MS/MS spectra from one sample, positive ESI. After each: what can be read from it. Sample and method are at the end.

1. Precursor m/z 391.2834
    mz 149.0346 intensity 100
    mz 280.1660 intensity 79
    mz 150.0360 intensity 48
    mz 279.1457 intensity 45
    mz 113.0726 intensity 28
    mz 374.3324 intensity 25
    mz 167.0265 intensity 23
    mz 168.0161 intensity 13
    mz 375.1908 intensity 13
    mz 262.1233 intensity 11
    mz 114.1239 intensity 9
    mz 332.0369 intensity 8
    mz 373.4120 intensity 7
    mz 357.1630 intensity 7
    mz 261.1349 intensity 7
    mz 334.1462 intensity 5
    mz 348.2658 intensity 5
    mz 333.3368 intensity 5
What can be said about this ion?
Tentative composition C24H39O4+. A better scan would help confirm this. Much of the strong signal is not assigned to this ion. tR 2029 s.

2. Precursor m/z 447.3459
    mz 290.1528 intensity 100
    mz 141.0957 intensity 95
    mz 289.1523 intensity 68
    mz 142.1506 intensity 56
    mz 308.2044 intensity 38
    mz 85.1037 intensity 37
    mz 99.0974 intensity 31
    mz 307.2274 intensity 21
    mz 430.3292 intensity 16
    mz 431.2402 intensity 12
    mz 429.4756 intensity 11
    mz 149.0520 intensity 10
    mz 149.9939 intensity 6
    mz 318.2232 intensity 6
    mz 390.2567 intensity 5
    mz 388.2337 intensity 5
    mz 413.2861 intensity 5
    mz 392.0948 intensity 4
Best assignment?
Tentative composition C28H47O4+. Much of the strong signal is not assigned to this ion. tR 2035 s.

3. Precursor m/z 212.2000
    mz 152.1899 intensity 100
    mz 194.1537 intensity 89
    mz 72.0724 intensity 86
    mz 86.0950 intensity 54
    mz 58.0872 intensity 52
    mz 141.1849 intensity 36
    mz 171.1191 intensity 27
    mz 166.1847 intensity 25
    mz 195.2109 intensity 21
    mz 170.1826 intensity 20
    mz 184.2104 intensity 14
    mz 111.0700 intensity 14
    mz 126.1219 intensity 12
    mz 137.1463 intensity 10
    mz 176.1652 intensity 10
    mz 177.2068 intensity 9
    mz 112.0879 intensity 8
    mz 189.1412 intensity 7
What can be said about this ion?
Tentative composition C13H26NO+. A better scan would help confirm this. Much of the strong signal is not assigned to this ion. tR 2042 s.

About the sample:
Species: Homo sapiens
Acquired on: LTQ Orbitrap Velos
Study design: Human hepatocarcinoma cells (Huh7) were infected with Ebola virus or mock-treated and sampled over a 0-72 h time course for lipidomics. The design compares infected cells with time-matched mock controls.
Material: hepatocarcinoma cell line cells
Time: 0 h
Treatment: Ebola virus infection
Extract: chloroform/methanol lipid phase (MPLEx)
Method: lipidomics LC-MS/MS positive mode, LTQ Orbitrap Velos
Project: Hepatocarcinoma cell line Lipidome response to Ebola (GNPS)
Keywords: omics, lipidomics, Ebola
Repository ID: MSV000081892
